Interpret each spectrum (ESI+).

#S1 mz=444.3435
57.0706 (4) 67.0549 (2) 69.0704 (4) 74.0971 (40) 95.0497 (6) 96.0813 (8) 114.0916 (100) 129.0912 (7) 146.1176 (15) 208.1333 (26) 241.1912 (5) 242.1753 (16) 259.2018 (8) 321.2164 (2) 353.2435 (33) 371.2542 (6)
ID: Small ions: 146.1176 C7H16NO2+, 129.0912 C7H13O2+, 114.0916 C6H12NO+, 96.0813 C6H10N+, 95.0497 C6H7O+, 74.0971 C4H12N+. Elutes at 4.9 min.

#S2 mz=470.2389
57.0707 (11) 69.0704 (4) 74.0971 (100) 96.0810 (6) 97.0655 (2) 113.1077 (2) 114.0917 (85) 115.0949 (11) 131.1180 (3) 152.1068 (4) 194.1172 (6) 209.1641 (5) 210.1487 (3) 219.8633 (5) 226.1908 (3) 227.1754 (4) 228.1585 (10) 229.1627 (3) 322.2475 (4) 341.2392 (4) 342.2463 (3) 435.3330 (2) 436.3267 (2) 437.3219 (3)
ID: Small ions: 114.0917 C6H12NO+, 96.0810 C6H10N+, 74.0971 C4H12N+. Elutes at 4.9 min.

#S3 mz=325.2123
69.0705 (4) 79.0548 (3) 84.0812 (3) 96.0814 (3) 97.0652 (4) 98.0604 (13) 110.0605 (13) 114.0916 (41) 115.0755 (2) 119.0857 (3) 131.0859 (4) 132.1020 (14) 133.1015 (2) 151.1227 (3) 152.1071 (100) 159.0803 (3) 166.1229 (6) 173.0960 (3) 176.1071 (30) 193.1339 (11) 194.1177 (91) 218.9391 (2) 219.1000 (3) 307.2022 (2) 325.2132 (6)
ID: C17H29N2O4+; most likely C17H28N2O4 as [M+H]+. No structure assigned. Elutes at 4.9 min.
Candidates for C17H28N2O4 [M+H]+, with the chance of each: C#CCCC(=O)NCCCCCC(=O)NCCCCCC(=O)O (in silico): 10% | not listed: 90%
Peaks: m/z 69.0705 C5H9+ | m/z 98.0604 C5H8NO+ | m/z 110.0605 C6H8NO+ | m/z 114.0916 C6H12NO+ | m/z 132.1020 C6H14NO2+ | m/z 152.1071 C9H14NO+ | m/z 166.1229 C10H16NO+ | m/z 176.1071 C11H14NO+ | m/z 193.1339 C11H17N2O+ | m/z 194.1177 C11H16NO2+ | m/z 325.2132 C17H29N2O4+ (precursor)

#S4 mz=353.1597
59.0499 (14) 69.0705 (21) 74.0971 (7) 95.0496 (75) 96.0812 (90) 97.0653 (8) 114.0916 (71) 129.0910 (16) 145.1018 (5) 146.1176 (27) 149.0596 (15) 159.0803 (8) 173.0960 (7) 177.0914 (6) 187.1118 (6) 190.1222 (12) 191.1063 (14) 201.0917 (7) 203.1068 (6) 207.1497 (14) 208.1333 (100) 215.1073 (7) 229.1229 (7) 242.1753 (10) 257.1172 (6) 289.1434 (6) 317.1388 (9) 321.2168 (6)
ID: Ion formula C18H25O7+; adduct and structure open. A better scan would help confirm this. Much of the strong signal is not assigned to this ion. Elutes at 4.9 min.

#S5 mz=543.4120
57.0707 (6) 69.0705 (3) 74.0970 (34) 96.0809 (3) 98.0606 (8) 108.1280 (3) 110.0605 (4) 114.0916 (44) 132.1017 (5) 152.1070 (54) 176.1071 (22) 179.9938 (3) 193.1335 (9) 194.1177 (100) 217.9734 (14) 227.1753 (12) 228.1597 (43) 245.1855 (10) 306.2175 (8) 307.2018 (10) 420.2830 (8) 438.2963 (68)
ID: Small ions: 114.0916 C6H12NO+, 98.0606 C5H8NO+, 74.0970 C4H12N+. Elutes at 4.9 min.

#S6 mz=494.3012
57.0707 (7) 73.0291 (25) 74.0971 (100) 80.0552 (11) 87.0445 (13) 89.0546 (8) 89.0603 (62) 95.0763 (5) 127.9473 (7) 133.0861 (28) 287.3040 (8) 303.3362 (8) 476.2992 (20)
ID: Small ions: 133.0861 C6H13O3+, 89.0603 C4H9O2+, 87.0445 C4H7O2+, 74.0971 C4H12N+, 73.0291 C3H5O2+. Elutes at 5.0 min.

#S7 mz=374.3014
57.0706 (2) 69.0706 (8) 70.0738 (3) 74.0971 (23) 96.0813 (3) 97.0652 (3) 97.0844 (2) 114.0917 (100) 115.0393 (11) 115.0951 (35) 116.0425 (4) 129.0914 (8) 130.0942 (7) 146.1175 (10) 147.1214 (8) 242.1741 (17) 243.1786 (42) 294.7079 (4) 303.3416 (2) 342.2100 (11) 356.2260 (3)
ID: Small ions: 129.0914 C7H13O2+, 115.0393 C5H7O3+, 114.0917 C6H12NO+, 74.0971 C4H12N+, 69.0706 C5H9+. Elutes at 5.0 min.

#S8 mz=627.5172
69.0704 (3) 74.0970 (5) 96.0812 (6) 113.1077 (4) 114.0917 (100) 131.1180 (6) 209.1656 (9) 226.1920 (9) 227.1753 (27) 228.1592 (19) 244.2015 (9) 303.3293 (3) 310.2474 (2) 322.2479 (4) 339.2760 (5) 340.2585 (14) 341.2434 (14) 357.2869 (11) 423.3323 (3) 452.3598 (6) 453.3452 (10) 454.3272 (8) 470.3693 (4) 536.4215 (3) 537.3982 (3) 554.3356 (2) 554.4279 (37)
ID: Small ions: 131.1180 C6H15N2O+, 114.0917 C6H12NO+, 96.0812 C6H10N+. Elutes at 5.0 min.

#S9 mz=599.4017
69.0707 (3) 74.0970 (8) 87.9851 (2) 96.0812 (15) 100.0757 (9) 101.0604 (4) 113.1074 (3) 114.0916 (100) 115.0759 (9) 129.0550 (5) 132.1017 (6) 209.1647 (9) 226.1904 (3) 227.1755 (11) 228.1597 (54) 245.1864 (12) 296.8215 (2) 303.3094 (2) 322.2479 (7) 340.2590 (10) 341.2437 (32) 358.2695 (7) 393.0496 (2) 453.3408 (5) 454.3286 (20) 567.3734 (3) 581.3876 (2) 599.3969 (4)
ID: Tentatively O=C(O)CCCCCNC(=O)CCCCCNC(=O)CCCCCNC(=O)CCCCCNC(=O)CCCCC(=O)O (C30H54N4O8, [M+H]+). Class: Fatty Acyls. Elutes at 5.0 min.
Candidates for C30H54N4O8 [M+H]+, with the chance of each: O=C(O)CCCCCNC(=O)CCCCCNC(=O)CCCCCNC(=O)CCCCCNC(=O)CCCCC(=O)O: 51% | not listed: 49%
Peaks: m/z 74.0970 C4H12N+ | m/z 96.0812 C6H10N+ | m/z 100.0757 C5H10NO+ | m/z 101.0604 C5H9O2+ | m/z 114.0916 C6H12NO+ | m/z 115.0759 C6H11O2+ | m/z 129.0550 C6H9O3+ | m/z 132.1017 C6H14NO2+ | m/z 209.1647 C12H21N2O+ | m/z 227.1755 C12H23N2O2+ | m/z 228.1597 C12H22NO3+ | m/z 245.1864 C12H25N2O3+ | m/z 454.3286 C24H44N3O5+ | m/z 599.3969 C30H55N4O8+ (precursor)

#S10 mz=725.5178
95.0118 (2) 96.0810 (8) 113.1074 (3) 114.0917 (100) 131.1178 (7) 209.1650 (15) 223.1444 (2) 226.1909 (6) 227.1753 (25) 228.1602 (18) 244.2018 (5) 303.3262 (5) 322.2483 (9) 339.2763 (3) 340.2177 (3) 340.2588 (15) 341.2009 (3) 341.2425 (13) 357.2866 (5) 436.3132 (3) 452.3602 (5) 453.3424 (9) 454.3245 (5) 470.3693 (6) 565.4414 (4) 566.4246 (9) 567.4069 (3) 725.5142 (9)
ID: Small ions: 114.0917 C6H12NO+, 96.0810 C6H10N+. Elutes at 5.0 min.

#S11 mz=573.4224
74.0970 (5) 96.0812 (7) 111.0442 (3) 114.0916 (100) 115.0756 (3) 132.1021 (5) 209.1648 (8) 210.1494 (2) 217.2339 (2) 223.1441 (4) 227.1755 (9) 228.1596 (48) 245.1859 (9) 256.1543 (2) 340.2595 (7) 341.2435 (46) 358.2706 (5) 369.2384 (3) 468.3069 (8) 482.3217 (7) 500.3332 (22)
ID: C29H57N4O7+; most likely C29H53N3O7 as [M+NH4]+. No structure assigned. A better scan would help confirm this. Elutes at 5.0 min.
Candidates for C29H53N3O7 [M+NH4]+, with the chance of each: COC(=O)CCCCCNC(=O)CCCCCNC(=O)CCCCCNC(=O)CCCCC(=O)OC(C)(C)C (in silico): 11% | not listed: 89%
Peaks: m/z 74.0970 C4H12N+ | m/z 96.0812 C6H10N+ | m/z 114.0916 C6H12NO+ | m/z 132.1021 C6H14NO2+ | m/z 209.1648 C12H21N2O+ | m/z 223.1441 C12H19N2O2+ | m/z 227.1755 C12H23N2O2+ | m/z 228.1596 C12H22NO3+ | m/z 358.2706 C18H36N3O4+

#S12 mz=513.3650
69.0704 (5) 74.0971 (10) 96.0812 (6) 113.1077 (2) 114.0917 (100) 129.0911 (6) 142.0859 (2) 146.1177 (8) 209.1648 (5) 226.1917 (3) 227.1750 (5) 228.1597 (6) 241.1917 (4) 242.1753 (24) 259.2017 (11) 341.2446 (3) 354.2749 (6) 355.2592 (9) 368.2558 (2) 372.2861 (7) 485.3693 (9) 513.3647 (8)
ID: C26H49N4O6+; most likely C26H48N4O6 as [M+H]+. No structure assigned. Elutes at 5.0 min.
Candidates for C26H48N4O6 [M+H]+, with the chance of each: CC(=O)NCCCCCC(=O)NCCCCCC(=O)NCCCCCC(=O)NCCCCCC(=O)O: 16% | COC(=O)CCCCCNC(=O)CCCCCNC(=O)CCCCCNC(=O)CCCCCNC=O (in silico): 14% | not listed: 70%
Peaks: m/z 69.0704 C5H9+ | m/z 74.0971 C4H12N+ | m/z 96.0812 C6H10N+ | m/z 114.0917 C6H12NO+ | m/z 129.0911 C7H13O2+ | m/z 146.1177 C7H16NO2+ | m/z 209.1648 C12H21N2O+ | m/z 228.1597 C12H22NO3+ | m/z 242.1753 C13H24NO3+ | m/z 259.2017 C13H27N2O3+ | m/z 372.2861 C19H38N3O4+ | m/z 513.3647 C26H49N4O6+ (precursor)

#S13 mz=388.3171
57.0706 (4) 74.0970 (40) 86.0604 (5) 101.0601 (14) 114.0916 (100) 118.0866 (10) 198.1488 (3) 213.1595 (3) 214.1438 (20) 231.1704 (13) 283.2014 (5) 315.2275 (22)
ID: Small ions: 118.0866 C5H12NO2+, 114.0916 C6H12NO+, 101.0601 C5H9O2+, 74.0970 C4H12N+. Elutes at 5.0 min.

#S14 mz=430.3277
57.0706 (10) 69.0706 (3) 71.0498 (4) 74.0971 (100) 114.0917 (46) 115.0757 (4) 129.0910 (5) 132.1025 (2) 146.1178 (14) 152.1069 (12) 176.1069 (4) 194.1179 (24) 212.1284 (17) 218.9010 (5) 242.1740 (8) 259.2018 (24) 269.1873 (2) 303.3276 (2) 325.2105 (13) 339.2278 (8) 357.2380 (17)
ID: Small ions: 146.1178 C7H16NO2+, 114.0917 C6H12NO+, 74.0971 C4H12N+. Tentative formulas, best first: C22H44N3O5+, score 0.26. Elutes at 5.0 min.

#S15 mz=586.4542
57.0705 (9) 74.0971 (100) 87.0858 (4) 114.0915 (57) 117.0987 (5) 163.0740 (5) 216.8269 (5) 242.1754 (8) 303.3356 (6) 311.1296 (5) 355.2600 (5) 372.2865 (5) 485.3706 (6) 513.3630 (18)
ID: Small ions: 114.0915 C6H12NO+, 74.0971 C4H12N+, 57.0705 C4H9+. Elutes at 5.0 min.

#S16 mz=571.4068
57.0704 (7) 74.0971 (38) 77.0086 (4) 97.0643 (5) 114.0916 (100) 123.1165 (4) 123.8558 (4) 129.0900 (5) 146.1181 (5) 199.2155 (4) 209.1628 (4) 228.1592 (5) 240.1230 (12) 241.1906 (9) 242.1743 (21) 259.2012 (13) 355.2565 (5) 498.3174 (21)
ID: Small ions: 146.1181 C7H16NO2+, 114.0916 C6H12NO+, 74.0971 C4H12N+, 57.0704 C4H9+. Elutes at 5.1 min.

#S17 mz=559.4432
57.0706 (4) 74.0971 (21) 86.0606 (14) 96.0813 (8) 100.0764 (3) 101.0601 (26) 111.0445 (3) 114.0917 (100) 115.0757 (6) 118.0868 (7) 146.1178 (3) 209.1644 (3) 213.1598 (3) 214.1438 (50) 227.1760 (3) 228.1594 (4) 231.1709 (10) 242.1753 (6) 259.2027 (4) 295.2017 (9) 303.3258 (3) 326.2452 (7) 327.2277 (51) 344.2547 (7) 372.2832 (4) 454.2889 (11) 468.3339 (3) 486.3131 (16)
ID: Small ions: 118.0868 C5H12NO2+, 115.0757 C6H11O2+, 114.0917 C6H12NO+, 101.0601 C5H9O2+, 96.0813 C6H10N+, 86.0606 C4H8NO+, 74.0971 C4H12N+. Elutes at 5.1 min.

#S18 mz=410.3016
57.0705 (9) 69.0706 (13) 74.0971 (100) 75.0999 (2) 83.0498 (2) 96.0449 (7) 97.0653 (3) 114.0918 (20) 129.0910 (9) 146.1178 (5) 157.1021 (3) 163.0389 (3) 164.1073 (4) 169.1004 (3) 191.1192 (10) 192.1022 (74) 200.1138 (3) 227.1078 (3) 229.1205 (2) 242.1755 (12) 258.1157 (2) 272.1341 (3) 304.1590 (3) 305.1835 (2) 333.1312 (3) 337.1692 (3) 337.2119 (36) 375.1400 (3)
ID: Tentative composition C22H40N3O4+. Elutes at 5.1 min.
Peaks: m/z 57.0705 C4H9+ | m/z 69.0706 C5H9+ | m/z 74.0971 C4H12N+ | m/z 96.0449 C5H6NO+ | m/z 114.0918 C6H12NO+ | m/z 129.0910 C7H13O2+ | m/z 146.1178 C7H16NO2+ | m/z 164.1073 C10H14NO+ | m/z 191.1192 C11H15N2O+ | m/z 192.1022 C11H14NO2+ | m/z 242.1755 C13H24NO3+

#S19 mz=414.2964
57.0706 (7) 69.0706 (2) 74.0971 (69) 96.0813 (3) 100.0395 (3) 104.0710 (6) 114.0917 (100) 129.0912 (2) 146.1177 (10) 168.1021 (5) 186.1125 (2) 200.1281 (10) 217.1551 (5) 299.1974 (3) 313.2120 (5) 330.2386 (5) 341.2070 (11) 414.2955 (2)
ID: C21H40N3O5+; most likely C21H39N3O5 as [M+H]+. No structure assigned. Elutes at 5.1 min.
Peaks: m/z 57.0706 C4H9+ | m/z 74.0971 C4H12N+ | m/z 104.0710 C4H10NO2+ | m/z 114.0917 C6H12NO+ | m/z 146.1177 C7H16NO2+ | m/z 168.1021 C9H14NO2+ | m/z 200.1281 C10H18NO3+ | m/z 217.1551 C10H21N2O3+ | m/z 414.2955 C21H40N3O5+ (precursor)

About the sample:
Source given for the study: environmental samples
Acquired on: Q Exactive HF
Preparation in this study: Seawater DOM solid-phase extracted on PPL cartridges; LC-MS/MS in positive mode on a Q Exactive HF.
Run details: extract: PPL solid-phase extraction; material: seawater dissolved organic matter; setting: ocean cast 43; method: LC-MS/MS positive mode, Q Exactive HF
Dataset: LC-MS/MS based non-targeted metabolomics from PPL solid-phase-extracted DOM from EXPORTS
Tags: DOM, LC-MS/MS
